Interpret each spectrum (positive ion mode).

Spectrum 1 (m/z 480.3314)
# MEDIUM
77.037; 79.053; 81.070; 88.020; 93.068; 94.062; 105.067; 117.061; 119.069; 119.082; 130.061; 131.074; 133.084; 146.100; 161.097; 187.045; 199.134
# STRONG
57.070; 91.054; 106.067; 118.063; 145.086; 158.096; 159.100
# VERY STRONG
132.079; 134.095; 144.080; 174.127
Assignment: By mass alone: 158.096 C11H12N+, 119.069 C5H11O3+, 81.070 C6H9+, 57.070 C4H9+. Retention time: 2.5 min.

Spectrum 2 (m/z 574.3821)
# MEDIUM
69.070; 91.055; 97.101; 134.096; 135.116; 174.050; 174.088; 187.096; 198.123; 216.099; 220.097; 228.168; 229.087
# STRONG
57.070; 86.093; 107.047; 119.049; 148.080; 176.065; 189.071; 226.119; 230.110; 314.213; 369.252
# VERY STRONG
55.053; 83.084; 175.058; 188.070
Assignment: By mass alone: 134.096 C9H12N+, 97.101 C7H13+, 91.055 C7H7+, 83.084 C6H11+, 69.070 C5H9+, 57.070 C4H9+, 55.053 C4H7+. Retention time: 3.1 min.

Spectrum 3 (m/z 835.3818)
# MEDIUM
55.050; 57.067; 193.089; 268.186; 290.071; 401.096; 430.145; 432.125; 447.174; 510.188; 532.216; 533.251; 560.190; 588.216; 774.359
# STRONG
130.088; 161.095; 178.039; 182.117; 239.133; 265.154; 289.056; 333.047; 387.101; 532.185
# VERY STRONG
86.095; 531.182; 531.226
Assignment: By mass alone: 86.095 C5H12N+. Retention time: 2.5 min.

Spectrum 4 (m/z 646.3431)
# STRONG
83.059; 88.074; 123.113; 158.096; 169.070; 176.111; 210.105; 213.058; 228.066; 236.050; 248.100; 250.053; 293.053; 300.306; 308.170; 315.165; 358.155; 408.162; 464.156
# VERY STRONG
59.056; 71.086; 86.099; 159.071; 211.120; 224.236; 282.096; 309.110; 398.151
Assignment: By mass alone: 88.074 C4H10NO+, 71.086 C5H11+. Retention time: 2.5 min.

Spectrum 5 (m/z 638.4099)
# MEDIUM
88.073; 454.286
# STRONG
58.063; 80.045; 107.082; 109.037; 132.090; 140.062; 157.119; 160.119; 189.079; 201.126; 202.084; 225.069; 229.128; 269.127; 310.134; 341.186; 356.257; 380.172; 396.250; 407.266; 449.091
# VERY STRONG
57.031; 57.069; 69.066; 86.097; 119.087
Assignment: By mass alone: 86.097 C5H12N+, 57.069 C4H9+. Retention time: 3.2 min.

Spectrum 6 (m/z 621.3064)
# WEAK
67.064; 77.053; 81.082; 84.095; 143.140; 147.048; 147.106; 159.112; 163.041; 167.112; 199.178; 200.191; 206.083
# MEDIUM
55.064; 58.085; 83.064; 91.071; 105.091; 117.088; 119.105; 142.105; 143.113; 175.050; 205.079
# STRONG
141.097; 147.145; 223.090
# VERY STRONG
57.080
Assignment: By mass alone: 119.105 C6H15O2+, 105.091 C5H13O2+. Retention time: 3.1 min.

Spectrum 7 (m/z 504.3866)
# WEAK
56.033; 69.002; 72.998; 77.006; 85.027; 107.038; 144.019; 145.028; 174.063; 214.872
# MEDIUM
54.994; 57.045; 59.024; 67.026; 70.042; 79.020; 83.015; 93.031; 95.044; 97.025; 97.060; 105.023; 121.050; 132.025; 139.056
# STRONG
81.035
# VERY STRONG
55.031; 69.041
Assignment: Best ion formula, uncertain: C25H55NNaO7+. Another ion of the same compound would help confirm this. Much of the strong signal is not assigned to this ion. Retention time: 2.8 min.

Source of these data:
Organism or sample type: Antarctic bacteria
Mass spectrometer: Agilent QTOF
Study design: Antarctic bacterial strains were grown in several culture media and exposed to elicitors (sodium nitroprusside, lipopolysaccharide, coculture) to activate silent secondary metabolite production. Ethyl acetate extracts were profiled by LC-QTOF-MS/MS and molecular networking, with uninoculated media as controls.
Sample: medium: ISP4; treatment: sodium nitroprusside (SNP)
Data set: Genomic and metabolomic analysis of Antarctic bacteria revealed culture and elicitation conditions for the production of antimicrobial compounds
